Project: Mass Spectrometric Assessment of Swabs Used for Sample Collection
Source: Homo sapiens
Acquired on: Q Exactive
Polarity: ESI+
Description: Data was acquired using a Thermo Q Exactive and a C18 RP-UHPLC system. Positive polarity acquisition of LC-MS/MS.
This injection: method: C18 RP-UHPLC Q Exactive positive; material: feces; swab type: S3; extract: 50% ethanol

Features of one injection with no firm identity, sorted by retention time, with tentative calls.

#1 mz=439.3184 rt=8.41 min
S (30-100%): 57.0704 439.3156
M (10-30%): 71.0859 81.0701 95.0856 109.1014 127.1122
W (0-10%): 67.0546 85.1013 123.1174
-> Fragments with one fitting formula: 127.1122 C8H15O+, 123.1174 C9H15+, 109.1014 C8H13+, 95.0856 C7H11+, 85.1013 C6H13+, 81.0701 C6H9+, 71.0859 C5H11+, 67.0546 C5H7+, 57.0704 C4H9+. Formula candidates: C29H43O3+, score 0.38.

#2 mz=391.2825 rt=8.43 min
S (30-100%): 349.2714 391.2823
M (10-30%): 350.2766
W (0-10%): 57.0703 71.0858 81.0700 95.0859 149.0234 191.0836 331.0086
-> Losses from the precursor: C2H2O to 349.2714. Fragments with one fitting formula: 95.0859 C7H11+, 81.0700 C6H9+, 71.0858 C5H11+, 57.0703 C4H9+.

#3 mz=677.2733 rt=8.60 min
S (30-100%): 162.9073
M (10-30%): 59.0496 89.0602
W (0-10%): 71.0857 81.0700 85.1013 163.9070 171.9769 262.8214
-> Fragments with one fitting formula: 89.0602 C4H9O2+, 85.1013 C6H13+, 81.0700 C6H9+, 71.0857 C5H11+, 59.0496 C3H7O+. Possible markers: 89.0602 (polyethylene glycol unit).

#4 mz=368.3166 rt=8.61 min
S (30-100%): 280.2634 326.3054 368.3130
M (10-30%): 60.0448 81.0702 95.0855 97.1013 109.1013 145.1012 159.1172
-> Losses from the precursor: C2H2O to 326.3054. Formula candidates: C22H42NO3+, score 0.87. The first would be C22H41NO3 as [M+H]+. Under C22H42NO3+: peaks explained: 326.3054 C20H40NO2+, 280.2634 C18H34NO+, 159.1172 C12H15+, 145.1012 C11H13+, 109.1013 C8H13+, 97.1013 C7H13+, 95.0855 C7H11+, 81.0702 C6H9+, 60.0448 C2H6NO+.

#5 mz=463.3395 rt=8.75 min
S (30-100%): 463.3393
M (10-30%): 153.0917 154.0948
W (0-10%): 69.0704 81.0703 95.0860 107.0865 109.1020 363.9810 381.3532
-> Fragments with one fitting formula: 153.0917 C9H13O2+, 109.1020 C8H13+, 95.0860 C7H11+, 81.0703 C6H9+, 69.0704 C5H9+.

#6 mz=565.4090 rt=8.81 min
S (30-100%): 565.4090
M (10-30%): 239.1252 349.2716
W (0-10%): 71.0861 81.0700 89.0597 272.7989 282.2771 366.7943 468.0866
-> Fragments with one fitting formula: 89.0597 C4H9O2+, 81.0700 C6H9+, 71.0861 C5H11+.

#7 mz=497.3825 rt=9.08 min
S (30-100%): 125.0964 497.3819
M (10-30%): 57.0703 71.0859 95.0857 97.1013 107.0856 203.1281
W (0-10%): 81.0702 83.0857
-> Tentative composition C29H53O6+.
Peaks: 497.3819: precursor | 203.1281: C10H19O4+ | 125.0964: C8H13O+ | 107.0856: C8H11+ | 97.1013: C7H13+ | 95.0857: C7H11+ | 83.0857: C6H11+ | 81.0702: C6H9+ | 71.0859: C5H11+ | 57.0703: C4H9+

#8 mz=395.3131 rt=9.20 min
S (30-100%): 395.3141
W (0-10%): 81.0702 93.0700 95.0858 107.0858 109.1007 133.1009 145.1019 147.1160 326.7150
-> Tentative composition C22H44NaO4+. Confidence 0.51.
Peaks: 395.3141: precursor | 145.1019: C11H13+ | 133.1009: C10H13+ | 109.1007: C8H13+ | 107.0858: C8H11+ | 95.0858: C7H11+ | 93.0700: C7H9+ | 81.0702: C6H9+
Chance of each structure for C22H44O4 [M+Na]+: butyl 9,10-dihydroxyoctadecanoate, CCCCCCCCC(O)C(O)CCCCCCCC(=O)OCCCC 0.12 | other 0.88
